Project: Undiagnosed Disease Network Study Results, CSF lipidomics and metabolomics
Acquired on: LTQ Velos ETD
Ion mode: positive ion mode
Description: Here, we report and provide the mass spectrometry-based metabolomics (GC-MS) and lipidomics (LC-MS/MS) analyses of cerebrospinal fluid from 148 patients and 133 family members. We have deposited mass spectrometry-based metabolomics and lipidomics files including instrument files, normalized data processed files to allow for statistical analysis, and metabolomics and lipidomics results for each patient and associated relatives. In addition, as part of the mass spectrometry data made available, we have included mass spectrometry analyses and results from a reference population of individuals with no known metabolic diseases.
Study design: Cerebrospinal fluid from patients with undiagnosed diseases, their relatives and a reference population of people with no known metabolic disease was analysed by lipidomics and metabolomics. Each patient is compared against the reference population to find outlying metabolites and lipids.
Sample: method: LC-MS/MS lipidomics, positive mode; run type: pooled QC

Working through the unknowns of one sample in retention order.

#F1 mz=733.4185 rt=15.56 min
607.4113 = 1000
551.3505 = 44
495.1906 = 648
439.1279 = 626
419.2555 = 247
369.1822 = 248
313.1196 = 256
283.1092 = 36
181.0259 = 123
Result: Candidate ion formulas, none certain: C37H67O10P2+ (score 0.41, explains 100%); C42H63NaO7P+ (score 0.12, explains 100%).

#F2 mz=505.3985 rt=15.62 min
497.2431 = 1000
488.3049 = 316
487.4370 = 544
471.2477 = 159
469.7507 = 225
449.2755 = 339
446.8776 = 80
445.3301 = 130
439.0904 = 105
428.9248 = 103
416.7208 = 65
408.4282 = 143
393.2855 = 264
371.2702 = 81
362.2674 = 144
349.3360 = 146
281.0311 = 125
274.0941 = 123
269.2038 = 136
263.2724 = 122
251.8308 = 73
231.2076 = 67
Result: Ion formula probably C30H53N2O4+. This scan alone may not settle the call. Much of the strong signal is not assigned to this ion.

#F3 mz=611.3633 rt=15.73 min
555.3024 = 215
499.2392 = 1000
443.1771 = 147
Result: Ion formula probably C40H52O3P+. Class: Benzene and substituted derivatives. (p = 0.66).
Chance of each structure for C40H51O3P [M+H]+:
CC(C)(C)c1ccc(OP(Oc2ccc(-c3ccccc3)cc2)Oc2ccc(C(C)(C)C)cc2C(C)(C)C)c(C(C)(C)C)c1 (in silico) 0.10
none of these 0.90
Fragment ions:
m/z 443.1771 C28H28O3P+
m/z 499.2392 C32H36O3P+
m/z 555.3024 C36H44O3P+

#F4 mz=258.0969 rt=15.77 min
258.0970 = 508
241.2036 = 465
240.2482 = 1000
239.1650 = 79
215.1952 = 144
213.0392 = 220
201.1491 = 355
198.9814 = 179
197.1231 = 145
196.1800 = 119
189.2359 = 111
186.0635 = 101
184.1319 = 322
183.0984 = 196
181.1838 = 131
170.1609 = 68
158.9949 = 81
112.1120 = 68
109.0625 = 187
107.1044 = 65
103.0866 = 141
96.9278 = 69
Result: Precursor loses C2H7N to 213.0392. Fragments with one fitting formula: 112.1120 C7H14N+, 103.0866 C4H11N2O+.

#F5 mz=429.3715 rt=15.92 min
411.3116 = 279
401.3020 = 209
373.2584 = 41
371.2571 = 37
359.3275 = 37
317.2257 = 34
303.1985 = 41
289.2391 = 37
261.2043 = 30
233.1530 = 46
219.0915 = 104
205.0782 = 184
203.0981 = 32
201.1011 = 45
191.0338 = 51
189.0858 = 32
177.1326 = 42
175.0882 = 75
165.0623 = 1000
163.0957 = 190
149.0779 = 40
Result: Ion formula probably C29H49O2+. This scan alone may not settle the call. Much of the strong signal is not assigned to this ion.

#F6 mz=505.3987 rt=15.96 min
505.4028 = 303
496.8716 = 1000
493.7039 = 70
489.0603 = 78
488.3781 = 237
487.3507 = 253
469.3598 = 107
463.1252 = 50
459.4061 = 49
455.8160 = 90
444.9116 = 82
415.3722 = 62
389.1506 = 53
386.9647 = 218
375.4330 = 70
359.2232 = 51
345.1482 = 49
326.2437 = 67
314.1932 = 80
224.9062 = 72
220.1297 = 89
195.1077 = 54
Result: Ion formula probably C30H53N2O4+. This scan alone may not settle the call. Much of the strong signal is not assigned to this ion.

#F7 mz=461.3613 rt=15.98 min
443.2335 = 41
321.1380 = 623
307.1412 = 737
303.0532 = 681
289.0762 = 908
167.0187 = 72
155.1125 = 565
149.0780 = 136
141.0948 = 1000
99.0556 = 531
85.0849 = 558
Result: Ion formula C29H49O4+; adduct and structure open. This scan alone may not settle the call. Much of the strong signal is not assigned to this ion.

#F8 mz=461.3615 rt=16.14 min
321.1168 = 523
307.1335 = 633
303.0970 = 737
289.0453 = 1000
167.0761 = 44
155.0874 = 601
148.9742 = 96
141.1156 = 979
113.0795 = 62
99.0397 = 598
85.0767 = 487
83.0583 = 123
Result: Ion formula C29H49O4+; adduct and structure open. This scan alone may not settle the call. Much of the strong signal is not assigned to this ion.

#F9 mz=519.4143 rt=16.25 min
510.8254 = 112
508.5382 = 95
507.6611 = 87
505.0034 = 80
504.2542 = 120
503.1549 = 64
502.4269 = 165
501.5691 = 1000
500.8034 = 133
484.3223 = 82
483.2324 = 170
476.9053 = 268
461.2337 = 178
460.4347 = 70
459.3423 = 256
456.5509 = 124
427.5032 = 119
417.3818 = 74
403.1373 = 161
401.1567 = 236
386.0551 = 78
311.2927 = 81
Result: Ion formula probably C31H55N2O4+. This scan alone may not settle the call. Much of the strong signal is not assigned to this ion.

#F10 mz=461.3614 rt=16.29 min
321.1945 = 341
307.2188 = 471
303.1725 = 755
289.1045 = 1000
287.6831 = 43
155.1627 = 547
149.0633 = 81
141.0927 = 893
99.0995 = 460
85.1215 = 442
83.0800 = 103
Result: Ion formula C29H49O4+; adduct and structure open. This scan alone may not settle the call. Much of the strong signal is not assigned to this ion.

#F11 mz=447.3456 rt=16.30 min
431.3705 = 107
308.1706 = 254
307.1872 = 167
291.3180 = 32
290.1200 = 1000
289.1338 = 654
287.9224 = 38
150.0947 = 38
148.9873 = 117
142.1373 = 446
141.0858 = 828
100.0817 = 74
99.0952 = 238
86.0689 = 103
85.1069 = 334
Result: Ion formula probably C28H47O4+. Much of the strong signal is not assigned to this ion.

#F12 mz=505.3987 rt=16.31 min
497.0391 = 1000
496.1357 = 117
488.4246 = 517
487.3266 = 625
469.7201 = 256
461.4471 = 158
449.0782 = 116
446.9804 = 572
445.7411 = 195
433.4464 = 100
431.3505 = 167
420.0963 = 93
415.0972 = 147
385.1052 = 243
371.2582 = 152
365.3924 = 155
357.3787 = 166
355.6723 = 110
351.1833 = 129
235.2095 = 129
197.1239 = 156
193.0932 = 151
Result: Ion formula probably C30H53N2O4+. This scan alone may not settle the call. Much of the strong signal is not assigned to this ion.

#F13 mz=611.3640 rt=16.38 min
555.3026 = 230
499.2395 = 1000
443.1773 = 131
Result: Ion formula probably C40H52O3P+. Class: Benzene and substituted derivatives. (p = 0.66).
Chance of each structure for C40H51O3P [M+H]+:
CC(C)(C)c1ccc(OP(Oc2ccc(-c3ccccc3)cc2)Oc2ccc(C(C)(C)C)cc2C(C)(C)C)c(C(C)(C)C)c1 (in silico) 0.10
none of these 0.90
Fragment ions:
m/z 443.1773 C28H28O3P+
m/z 499.2395 C32H36O3P+
m/z 555.3026 C36H44O3P+

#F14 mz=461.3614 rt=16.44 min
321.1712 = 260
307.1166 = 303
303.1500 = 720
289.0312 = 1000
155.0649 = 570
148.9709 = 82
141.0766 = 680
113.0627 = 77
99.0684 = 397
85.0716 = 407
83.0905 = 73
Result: Ion formula C29H49O4+; adduct and structure open. This scan alone may not settle the call. Much of the strong signal is not assigned to this ion.

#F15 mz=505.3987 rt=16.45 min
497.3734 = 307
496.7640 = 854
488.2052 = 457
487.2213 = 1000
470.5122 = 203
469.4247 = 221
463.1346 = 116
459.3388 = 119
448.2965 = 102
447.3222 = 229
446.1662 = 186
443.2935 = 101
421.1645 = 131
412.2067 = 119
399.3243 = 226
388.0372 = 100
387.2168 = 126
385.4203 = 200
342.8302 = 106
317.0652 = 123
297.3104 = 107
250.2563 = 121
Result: Ion formula probably C30H53N2O4+. This scan alone may not settle the call. Much of the strong signal is not assigned to this ion.

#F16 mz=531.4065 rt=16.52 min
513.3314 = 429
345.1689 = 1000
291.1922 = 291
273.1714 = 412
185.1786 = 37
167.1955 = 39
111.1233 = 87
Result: Ion formula probably C30H59O5S+. This scan alone may not settle the call. Much of the strong signal is not assigned to this ion.

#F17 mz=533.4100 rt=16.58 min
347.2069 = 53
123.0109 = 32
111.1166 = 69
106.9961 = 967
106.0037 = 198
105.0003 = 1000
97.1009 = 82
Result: Fragments with one fitting formula: 111.1166 C8H15+, 97.1009 C7H13+.

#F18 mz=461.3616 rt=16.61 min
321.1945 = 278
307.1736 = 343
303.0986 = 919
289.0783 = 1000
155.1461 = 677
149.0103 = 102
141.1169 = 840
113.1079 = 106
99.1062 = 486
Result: Ion formula C29H49O4+; adduct and structure open. This scan alone may not settle the call. Much of the strong signal is not assigned to this ion.

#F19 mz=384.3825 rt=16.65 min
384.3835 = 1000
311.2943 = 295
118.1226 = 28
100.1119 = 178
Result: [M+H]+ of C24H49NO2; a weak lead is Diethylaminoethyl stearate, CCCCCCCCCCCCCCCCCC(=O)OCCN(CC)CC or something close to it. Class: Fatty Acyls. (p = 0.53).
Chance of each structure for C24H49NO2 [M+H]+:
Diethylaminoethyl stearate, CCCCCCCCCCCCCCCCCC(=O)OCCN(CC)CC 0.53
none of these 0.47
Fragment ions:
m/z 100.1119 C6H14N+
m/z 118.1226 C6H16NO+
m/z 311.2943 C20H39O2+
m/z 384.3835 C24H50NO2+ (precursor)

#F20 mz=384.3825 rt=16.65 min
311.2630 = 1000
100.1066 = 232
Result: Ion formula C24H50NO2+; adduct and structure open.

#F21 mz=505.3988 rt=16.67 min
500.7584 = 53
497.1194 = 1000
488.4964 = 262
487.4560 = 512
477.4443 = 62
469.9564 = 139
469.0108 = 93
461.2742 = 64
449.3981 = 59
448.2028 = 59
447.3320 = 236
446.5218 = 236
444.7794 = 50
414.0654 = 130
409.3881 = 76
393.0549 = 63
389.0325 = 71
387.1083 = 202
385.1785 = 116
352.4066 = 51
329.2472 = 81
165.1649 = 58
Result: Ion formula probably C30H53N2O4+. This scan alone may not settle the call. Much of the strong signal is not assigned to this ion.

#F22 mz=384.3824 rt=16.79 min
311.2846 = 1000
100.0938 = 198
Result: Ion formula C24H50NO2+; adduct and structure open. This scan alone may not settle the call.
